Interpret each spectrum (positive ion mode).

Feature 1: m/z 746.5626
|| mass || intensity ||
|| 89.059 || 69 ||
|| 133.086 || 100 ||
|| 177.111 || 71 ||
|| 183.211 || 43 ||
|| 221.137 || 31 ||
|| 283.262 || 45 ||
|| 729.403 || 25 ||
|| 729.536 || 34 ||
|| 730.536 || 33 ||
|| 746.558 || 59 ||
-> Tentative composition C37H80NO13+. Confidence 0.77. It comes off at 6.6 min.
Peaks:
  89.059 C4H9O2+
  133.086 C6H13O3+
  177.111 C8H17O4+
  183.211 C13H27+
  221.137 C10H21O5+
  283.262 C18H35O2+
  729.536 C37H77O13+ (loss of NH3)
  730.536 C36H76NO13+ (loss of CH4)
  746.558 precursor

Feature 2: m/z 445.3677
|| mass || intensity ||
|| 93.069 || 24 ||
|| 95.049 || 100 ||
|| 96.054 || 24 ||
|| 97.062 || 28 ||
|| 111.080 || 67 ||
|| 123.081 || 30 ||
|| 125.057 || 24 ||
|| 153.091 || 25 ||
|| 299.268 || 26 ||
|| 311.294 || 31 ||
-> Composition C29H49O3+; not identified further. It comes off at 7.8 min.

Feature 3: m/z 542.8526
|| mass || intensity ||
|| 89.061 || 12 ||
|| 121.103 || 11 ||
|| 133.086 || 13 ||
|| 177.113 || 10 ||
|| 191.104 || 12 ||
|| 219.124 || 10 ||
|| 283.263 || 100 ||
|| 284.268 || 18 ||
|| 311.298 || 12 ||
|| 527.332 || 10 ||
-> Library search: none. No formula scored well. By mass alone: 89.061 C4H9O2+. It comes off at 7.3 min.

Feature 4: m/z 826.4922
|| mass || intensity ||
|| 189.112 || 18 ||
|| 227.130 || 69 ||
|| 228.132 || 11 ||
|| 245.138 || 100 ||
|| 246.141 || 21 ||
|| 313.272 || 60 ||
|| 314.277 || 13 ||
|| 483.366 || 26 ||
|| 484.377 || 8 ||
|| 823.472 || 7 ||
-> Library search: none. No formula scored well. It comes off at 6.3 min.

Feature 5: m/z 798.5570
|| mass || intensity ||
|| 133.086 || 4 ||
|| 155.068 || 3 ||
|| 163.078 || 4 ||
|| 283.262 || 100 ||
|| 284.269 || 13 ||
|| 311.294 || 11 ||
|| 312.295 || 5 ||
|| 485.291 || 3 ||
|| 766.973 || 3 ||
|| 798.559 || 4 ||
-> Tentative composition C40H80NO14+. Confidence 0.55. It comes off at 7.4 min.
Peaks:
  283.262 C18H35O2+
  311.294 C20H39O2+
  798.559 precursor

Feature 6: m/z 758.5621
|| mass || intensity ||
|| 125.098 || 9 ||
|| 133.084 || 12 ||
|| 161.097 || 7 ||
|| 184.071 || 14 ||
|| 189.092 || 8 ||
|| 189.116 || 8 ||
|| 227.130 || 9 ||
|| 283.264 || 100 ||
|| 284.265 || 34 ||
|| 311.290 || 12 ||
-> [M+NH4]+ of C38H76O13; a weak lead is CCCCCCCCCCCCCCCC(=O)OCCOCCOCCOCCOCCOCCOCCOCCOCCOCCOCCO or something close to it. A better scan would help confirm this. Confidence 0.59. It comes off at 7.5 min.
Candidates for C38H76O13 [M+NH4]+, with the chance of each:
  CCCCCCCCCCCCCCCC(=O)OCCOCCOCCOCCOCCOCCOCCOCCOCCOCCOCCO 0.59
  none of these 0.41
Peaks:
  161.097 C11H13O+
  283.264 C18H35O2+

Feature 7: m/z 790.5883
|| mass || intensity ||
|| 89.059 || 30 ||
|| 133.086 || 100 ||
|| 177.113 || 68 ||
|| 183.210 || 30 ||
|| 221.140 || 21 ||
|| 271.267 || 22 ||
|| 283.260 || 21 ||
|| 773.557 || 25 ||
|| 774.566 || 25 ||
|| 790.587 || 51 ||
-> Tentative composition C39H84NO14+. A better scan would help confirm this. Confidence 0.72. It comes off at 6.6 min.
Candidates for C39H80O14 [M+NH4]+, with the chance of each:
  CCCCCCCCCCCCCOCCOCCOCCOCCOCCOCCOCCOCCOCCOCCOCCOCCOCCO 0.27
  none of these 0.73
Peaks:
  89.059 C4H9O2+
  133.086 C6H13O3+
  177.113 C8H17O4+
  183.210 C13H27+
  221.140 C10H21O5+
  790.587 precursor

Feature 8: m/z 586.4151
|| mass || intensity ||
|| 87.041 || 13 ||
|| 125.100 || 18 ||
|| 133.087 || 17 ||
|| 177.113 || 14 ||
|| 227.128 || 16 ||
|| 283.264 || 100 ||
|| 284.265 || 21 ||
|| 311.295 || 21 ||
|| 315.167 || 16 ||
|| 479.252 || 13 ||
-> Tentative composition C28H60NO11+. The call may need more than this one scan. Confidence 0.63. It comes off at 7.2 min.
Candidates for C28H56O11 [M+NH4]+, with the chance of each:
  CCCCCCCCCC(=O)OCCOCCOCCOCCOCCOCCOCCOCCOCCO 0.39
  none of these 0.61
Peaks:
  177.113 C8H17O4+
  227.128 C12H19O4+
  283.264 C18H35O2+
  311.295 C20H39O2+

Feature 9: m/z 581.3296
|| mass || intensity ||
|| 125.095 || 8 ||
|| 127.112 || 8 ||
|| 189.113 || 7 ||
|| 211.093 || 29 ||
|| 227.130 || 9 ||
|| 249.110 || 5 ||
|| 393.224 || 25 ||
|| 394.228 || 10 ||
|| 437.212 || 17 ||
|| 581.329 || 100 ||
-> Tentative composition C29H50NaO10+. It comes off at 6.3 min.
Peaks:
  125.095 C8H13O+
  127.112 C8H15O+
  189.113 C9H17O4+
  211.093 C9H16NaO4+
  249.110 C12H18NaO4+
  393.224 C20H34NaO6+
  581.329 precursor

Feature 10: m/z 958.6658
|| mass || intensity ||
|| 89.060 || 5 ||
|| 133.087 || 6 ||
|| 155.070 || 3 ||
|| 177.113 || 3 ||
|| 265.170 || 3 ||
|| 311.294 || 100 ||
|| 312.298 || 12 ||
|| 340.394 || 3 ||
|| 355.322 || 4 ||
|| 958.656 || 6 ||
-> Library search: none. No formula scored well. By mass alone: 133.087 C6H13O3+, 89.060 C4H9O2+. It comes off at 7.9 min.

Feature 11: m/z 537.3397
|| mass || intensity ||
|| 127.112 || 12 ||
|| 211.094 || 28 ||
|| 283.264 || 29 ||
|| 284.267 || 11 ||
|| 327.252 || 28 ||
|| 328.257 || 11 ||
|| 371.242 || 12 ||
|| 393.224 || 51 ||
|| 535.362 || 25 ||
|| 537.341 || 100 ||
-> Tentative composition C28H50NaO8+. Confidence 0.53. It comes off at 7.6 min.
Peaks:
  127.112 C8H15O+
  211.094 C9H16NaO4+
  283.264 C18H35O2+
  393.224 C20H34NaO6+
  537.341 precursor

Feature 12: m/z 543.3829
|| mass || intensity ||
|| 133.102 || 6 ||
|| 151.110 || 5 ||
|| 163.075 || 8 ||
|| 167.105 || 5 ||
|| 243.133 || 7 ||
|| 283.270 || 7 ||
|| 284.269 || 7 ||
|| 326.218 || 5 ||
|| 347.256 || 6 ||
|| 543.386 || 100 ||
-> Tentative composition C29H55N2O5S+. The call may need more than this one scan. Confidence 0.55. It comes off at 7.5 min.
Peaks:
  133.102 C10H13+
  163.075 C10H11O2+
  243.133 C11H19N2O4+
  543.386 precursor

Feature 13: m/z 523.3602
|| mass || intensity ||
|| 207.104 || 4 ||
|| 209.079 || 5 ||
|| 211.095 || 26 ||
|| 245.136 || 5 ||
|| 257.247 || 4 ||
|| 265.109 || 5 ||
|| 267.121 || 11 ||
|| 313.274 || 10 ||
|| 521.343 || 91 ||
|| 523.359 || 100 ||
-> Tentative composition C28H52NaO7+. It comes off at 7.7 min.

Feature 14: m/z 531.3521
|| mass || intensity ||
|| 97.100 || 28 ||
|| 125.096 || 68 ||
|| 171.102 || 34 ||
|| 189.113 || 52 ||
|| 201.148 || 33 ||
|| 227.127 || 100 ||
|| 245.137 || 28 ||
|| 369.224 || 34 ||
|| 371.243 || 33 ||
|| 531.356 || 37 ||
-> Tentative composition C28H51O9+. It comes off at 6.3 min.
Peaks:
  125.096 C8H13O+
  171.102 C9H15O3+
  189.113 C9H17O4+
  201.148 C11H21O3+
  227.127 C12H19O4+
  245.137 C12H21O5+
  371.243 C20H35O6+
  531.356 precursor

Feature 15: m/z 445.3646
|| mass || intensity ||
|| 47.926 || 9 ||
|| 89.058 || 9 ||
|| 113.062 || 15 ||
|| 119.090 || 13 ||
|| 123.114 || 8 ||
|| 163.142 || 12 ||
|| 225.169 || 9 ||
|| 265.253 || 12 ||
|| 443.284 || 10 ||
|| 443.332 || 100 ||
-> Tentative composition C29H49O3+. A better scan would help confirm this. Some main peaks are unassigned, so the spectrum may be mixed. It comes off at 6.5 min.

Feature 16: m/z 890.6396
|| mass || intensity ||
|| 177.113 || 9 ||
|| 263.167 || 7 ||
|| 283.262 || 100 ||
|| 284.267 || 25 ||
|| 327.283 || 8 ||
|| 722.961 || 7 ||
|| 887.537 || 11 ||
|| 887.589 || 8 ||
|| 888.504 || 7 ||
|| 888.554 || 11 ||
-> [M+NH4]+ of C44H88O16; a weak lead is CCCCCCCCCCCCCCCC(=O)OCCOCCOCCOCCOCCOCCOCCOCCOCCOCCOCCOCCOCCOCCO or something close to it. A better scan would help confirm this. Confidence 0.69. It comes off at 7.4 min.
Candidates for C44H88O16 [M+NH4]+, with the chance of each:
  CCCCCCCCCCCCCCCC(=O)OCCOCCOCCOCCOCCOCCOCCOCCOCCOCCOCCOCCOCCOCCO 0.69
  none of these 0.31
Peaks:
  177.113 C8H17O4+
  283.262 C18H35O2+

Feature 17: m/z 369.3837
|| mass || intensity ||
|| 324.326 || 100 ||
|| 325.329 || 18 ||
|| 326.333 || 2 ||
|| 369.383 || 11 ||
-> Likely Stearamidopropyl dimethylamine, CCCCCCCCCCCCCCCCCC(=O)NCCCN(C)C or a close isomer (C23H48N2O, [M+H]+). Likely class: Fatty Acyls. Confidence 0.80. It comes off at 6.5 min.
Candidates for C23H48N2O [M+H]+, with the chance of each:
  Stearamidopropyl dimethylamine, CCCCCCCCCCCCCCCCCC(=O)NCCCN(C)C 0.80
  none of these 0.20
Peaks:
  324.326 C21H42NO+ (loss of C2H7N)
  369.383 precursor

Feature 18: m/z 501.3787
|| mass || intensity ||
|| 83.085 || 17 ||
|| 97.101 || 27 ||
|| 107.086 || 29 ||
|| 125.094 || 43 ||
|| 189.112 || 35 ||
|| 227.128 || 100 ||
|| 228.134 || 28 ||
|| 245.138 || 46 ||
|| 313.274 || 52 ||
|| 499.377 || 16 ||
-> Tentative composition C28H53O7+. It comes off at 7.7 min.
Peaks:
  83.085 C6H11+
  97.101 C7H13+
  107.086 C8H11+
  189.112 C9H17O4+
  227.128 C12H19O4+
  245.138 C12H21O5+
  313.274 C19H37O3+

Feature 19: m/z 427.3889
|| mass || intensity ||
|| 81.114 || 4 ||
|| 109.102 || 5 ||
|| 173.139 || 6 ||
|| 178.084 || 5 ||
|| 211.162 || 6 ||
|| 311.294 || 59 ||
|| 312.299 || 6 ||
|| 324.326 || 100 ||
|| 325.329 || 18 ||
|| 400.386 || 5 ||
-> Ion C25H51N2O3+, likely [M+H]+ of C25H50N2O3; structure open. A better scan would help confirm this. Confidence 0.75. It comes off at 7.0 min.
Candidates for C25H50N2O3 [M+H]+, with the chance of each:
  carboxymethyl-dimethyl-[3-(octadecanoylamino)propyl]azanium, CCCCCCCCCCCCCCCCCC(=O)NCCC[N+](C)(C)CC(=O)[O-] 0.36
  CC(C)CCCCCCCCCCCCCCC(=O)NCCC[N+](C)(C)CC(=O)[O-] 0.09
  none of these 0.55
Peaks:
  109.102 C8H13+
  311.294 C20H39O2+
  324.326 C21H42NO+

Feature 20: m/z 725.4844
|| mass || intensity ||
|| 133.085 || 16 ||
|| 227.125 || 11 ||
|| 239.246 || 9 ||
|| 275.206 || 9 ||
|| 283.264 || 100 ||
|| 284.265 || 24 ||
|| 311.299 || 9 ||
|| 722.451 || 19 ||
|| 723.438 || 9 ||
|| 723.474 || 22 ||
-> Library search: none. No formula scored well. It comes off at 6.9 min.

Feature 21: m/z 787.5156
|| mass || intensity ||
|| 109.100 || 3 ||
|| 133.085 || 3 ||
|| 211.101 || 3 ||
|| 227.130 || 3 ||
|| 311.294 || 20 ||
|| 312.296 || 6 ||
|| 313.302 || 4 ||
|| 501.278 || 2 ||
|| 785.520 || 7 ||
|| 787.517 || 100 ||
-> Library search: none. No formula scored well. It comes off at 7.9 min.

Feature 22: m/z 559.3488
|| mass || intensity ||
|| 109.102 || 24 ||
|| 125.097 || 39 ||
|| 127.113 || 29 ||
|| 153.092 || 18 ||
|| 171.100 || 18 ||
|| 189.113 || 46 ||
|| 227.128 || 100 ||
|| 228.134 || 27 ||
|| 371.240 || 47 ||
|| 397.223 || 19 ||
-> Tentative composition C29H51O10+. It comes off at 6.3 min.
Peaks:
  109.102 C8H13+
  125.097 C8H13O+
  127.113 C8H15O+
  153.092 C9H13O2+
  189.113 C9H17O4+
  227.128 C12H19O4+
  397.223 C21H33O7+

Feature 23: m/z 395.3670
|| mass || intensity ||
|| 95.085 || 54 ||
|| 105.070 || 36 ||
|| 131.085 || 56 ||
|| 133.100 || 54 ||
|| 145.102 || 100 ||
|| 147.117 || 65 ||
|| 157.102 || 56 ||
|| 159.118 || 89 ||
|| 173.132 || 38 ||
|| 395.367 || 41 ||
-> Tentative composition C29H47+. Likely class: Steroids and steroid derivatives. Confidence 0.88. It comes off at 7.0 min.
Candidates, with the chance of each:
  Ikshusterol, CCC(CCC(C)C1CCC2C3C(O)C=C4CC(O)CCC4(C)C3CCC12C)C(C)C as [M+H-2H2O]+ 0.19
  Stigmast-4-ene-3,6-diol, CCC(CCC(C)C1CCC2C3CC(O)C4=CC(O)CCC4(C)C3CCC12C)C(C)C as [M+H-2H2O]+ 0.04
  CCC(CCC(C)C1CCC2C3C=CC4=CC=CCC4(C)C3CCC12C)C(C)C as [M+H]+ 0.04
  none of these 0.73
Peaks:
  95.085 C7H11+
  105.070 C8H9+
  131.085 C10H11+
  133.100 C10H13+
  145.102 C11H13+
  147.117 C11H15+
  159.118 C12H15+
  173.132 C13H17+
  395.367 precursor

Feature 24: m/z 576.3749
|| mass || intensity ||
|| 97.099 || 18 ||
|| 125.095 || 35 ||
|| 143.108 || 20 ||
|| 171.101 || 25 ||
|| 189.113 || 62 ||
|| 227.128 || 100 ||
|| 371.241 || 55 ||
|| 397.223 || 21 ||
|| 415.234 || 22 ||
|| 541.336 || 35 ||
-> Tentative composition C29H54NO10+. It comes off at 6.3 min.
Peaks:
  143.108 C8H15O2+
  171.101 C9H15O3+
  189.113 C9H17O4+
  227.128 C12H19O4+
  371.241 C20H35O6+
  415.234 C21H35O8+
  541.336 C29H49O9+ (loss of H2O + NH3)

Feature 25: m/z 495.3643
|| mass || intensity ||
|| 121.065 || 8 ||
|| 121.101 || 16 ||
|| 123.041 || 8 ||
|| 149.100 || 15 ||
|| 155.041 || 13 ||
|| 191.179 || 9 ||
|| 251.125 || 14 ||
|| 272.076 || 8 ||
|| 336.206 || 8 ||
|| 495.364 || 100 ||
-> Composition C27H52NaO6+; not identified further. Another ion of the same compound would help confirm this. It comes off at 7.8 min.

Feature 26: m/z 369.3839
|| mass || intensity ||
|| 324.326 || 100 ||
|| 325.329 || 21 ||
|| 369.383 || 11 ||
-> Likely Stearamidopropyl dimethylamine, CCCCCCCCCCCCCCCCCC(=O)NCCCN(C)C or a close isomer (C23H48N2O, [M+H]+). Likely class: Fatty Acyls. Confidence 0.80. It comes off at 7.0 min.
Candidates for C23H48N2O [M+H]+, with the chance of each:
  Stearamidopropyl dimethylamine, CCCCCCCCCCCCCCCCCC(=O)NCCCN(C)C 0.80
  none of these 0.20
Peaks:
  324.326 C21H42NO+ (loss of C2H7N)
  369.383 precursor

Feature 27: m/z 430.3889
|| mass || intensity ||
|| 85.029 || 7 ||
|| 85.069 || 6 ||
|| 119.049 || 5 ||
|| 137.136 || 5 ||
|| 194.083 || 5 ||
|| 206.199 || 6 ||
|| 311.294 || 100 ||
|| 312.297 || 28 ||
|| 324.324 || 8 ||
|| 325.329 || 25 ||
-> Tentative composition C25H52NO4+. Confidence 0.82. It comes off at 7.0 min.
Peaks:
  85.029 C4H5O2+
  119.049 C8H7O+
  311.294 C20H39O2+

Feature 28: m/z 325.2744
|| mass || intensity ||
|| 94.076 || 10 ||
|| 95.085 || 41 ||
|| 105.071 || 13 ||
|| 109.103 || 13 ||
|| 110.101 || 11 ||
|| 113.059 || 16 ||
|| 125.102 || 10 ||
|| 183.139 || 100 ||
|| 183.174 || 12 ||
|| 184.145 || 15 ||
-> Tentative composition C20H37O3+. Confidence 0.79. It comes off at 7.4 min.
Peaks:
  95.085 C7H11+
  113.059 C6H9O2+
  183.139 C11H19O2+
  183.174 C12H23O+

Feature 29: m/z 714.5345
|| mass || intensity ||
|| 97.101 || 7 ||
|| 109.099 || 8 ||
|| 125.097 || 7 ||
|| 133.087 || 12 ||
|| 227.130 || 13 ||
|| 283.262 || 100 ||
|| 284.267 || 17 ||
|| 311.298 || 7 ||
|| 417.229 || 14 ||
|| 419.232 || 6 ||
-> [M+NH4]+ of C36H72O12; a weak lead is CCCCCCCCCCCCCCCC(=O)OCCOCCOCCOCCOCCOCCOCCOCCOCCOCCO or something close to it. Likely class: Fatty Acyls. A better scan would help confirm this. Confidence 0.69. It comes off at 7.5 min.
Candidates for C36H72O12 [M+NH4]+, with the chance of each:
  CCCCCCCCCCCCCCCC(=O)OCCOCCOCCOCCOCCOCCOCCOCCOCCOCCO 0.69
  none of these 0.31
Peaks:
  97.101 C7H13+
  227.130 C15H17NO+•
  283.262 C18H35O2+

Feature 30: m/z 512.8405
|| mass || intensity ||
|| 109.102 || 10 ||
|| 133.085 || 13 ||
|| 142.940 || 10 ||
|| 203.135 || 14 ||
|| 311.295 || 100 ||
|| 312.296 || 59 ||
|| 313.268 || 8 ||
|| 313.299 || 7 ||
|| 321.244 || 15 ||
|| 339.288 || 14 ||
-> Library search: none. No formula scored well. By mass alone: 109.102 C8H13+. It comes off at 7.8 min.

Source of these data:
Sample origin: Homo sapiens
Mass spectrometer: maXis
Sample metadata: extract: methanol 100%; side: Right; material: face skin swab; treatment: immunosuppressant therapy after organ transplant; clinical group: transplant recipients, chronic illness; time: lab visit; method: reverse phase C18, ESI positive, maXis Impact HD
Study: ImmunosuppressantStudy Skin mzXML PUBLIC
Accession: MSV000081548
